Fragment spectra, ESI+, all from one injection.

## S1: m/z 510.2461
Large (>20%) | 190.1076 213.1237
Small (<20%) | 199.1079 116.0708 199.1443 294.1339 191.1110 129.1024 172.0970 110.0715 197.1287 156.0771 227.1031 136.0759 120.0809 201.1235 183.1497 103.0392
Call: By mass alone: 116.0708 C5H10NO2+. Tentative formulas, best first: C25H40N3O4S2+ (100% of fragment height). RT 133 s.

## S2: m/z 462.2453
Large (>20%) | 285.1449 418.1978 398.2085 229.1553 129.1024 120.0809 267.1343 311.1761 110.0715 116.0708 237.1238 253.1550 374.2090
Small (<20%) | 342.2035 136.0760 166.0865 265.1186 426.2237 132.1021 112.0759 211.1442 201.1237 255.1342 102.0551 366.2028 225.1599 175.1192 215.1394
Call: Best ion formula, uncertain: C20H36N3O9+. Another ion of the same compound would help confirm this. RT 137 s.
Annotated peaks: 426.2237: C20H32N3O7+; 366.2028: C18H28N3O5+; 342.2035: C16H28N3O5+; 311.1761: C19H23N2O2+; 285.1449: C13H21N2O5+; 267.1343: C13H19N2O4+; 255.1342: C12H19N2O4+; 253.1550: C13H21N2O3+; 237.1238: C12H17N2O3+; 229.1553: C11H21N2O3+; 225.1599: C12H21N2O2+; 215.1394: C10H19N2O3+; 211.1442: C11H19N2O2+; 201.1237: C9H17N2O3+; 166.0865: C9H12NO2+; 136.0760: C8H10NO+; 132.1021: C6H14NO2+; 116.0708: C5H10NO2+; 112.0759: C6H10NO+; 110.0715: C5H8N3+; 102.0551: C4H8NO2+

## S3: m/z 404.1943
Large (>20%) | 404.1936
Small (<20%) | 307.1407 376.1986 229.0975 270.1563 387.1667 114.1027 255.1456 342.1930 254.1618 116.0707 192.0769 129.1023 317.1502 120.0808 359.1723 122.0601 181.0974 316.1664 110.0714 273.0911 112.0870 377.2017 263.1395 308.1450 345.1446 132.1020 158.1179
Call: Mass differences fit CO to 376.1986, CH3NO to 359.1723. By mass alone: 158.1179 C8H16NO2+, 132.1020 C6H14NO2+, 122.0601 C7H8NO+, 116.0707 C5H10NO2+, 114.1027 C5H12N3+, 112.0870 C5H10N3+, 110.0714 C5H8N3+. Tentative formulas, best first: C19H26N5O5+ (97% of fragment height). RT 145 s.

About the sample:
Organism: Rhodococcus sp. OK519
Acquired on: Q Exactive
This injection: method: C18 reverse phase, positive mode, Q Exactive; material: culture supernatant; extract: methanol-water (1:1); strain: Rhodococcus sp. OK519; medium: R2A
Dataset: Populus trees 153 microbial isolates
